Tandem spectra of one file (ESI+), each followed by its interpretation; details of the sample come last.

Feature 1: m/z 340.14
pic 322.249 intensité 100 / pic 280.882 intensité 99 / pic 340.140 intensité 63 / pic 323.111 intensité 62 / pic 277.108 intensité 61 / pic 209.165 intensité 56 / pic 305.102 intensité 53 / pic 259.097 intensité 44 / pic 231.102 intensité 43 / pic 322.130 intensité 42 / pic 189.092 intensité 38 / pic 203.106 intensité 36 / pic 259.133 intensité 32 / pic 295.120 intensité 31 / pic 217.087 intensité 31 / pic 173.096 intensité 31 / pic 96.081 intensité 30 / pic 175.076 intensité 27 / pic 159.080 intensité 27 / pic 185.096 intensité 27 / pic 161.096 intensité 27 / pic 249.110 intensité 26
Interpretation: Small ions: 96.081 C6H10N+. Retention time: 3.8 min.

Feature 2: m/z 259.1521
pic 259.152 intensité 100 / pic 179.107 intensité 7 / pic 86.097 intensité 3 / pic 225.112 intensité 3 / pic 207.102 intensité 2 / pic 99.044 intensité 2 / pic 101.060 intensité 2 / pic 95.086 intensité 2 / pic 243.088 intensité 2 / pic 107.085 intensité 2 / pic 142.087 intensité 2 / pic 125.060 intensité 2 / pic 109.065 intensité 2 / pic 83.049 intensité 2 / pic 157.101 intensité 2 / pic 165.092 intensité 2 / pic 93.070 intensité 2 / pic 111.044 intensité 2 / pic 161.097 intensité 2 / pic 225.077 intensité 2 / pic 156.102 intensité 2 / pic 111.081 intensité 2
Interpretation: Small ions: 157.101 C12H13+, 95.086 C7H11+, 93.070 C7H9+, 86.097 C5H12N+. Retention time: 3.9 min.

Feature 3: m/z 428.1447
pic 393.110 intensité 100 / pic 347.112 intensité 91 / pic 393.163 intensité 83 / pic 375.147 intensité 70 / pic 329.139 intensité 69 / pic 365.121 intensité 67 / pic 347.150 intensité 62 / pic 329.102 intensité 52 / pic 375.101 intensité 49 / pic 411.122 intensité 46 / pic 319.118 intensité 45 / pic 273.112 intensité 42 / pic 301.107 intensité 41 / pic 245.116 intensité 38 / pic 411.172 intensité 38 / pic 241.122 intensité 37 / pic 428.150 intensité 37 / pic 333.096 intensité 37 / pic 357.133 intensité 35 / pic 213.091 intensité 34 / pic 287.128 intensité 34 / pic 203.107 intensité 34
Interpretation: Likely metal adduct ion. Retention time: 4.0 min.

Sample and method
Source given for the study: environmental samples
MS platform: Q Exactive
Preparation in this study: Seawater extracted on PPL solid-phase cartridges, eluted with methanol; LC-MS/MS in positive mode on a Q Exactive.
Extract: PPL solid-phase extraction
Method: positive mode
Material: seawater dissolved organic matter
Title: Marine DOM Hawaii K-Bay Survey
Tags: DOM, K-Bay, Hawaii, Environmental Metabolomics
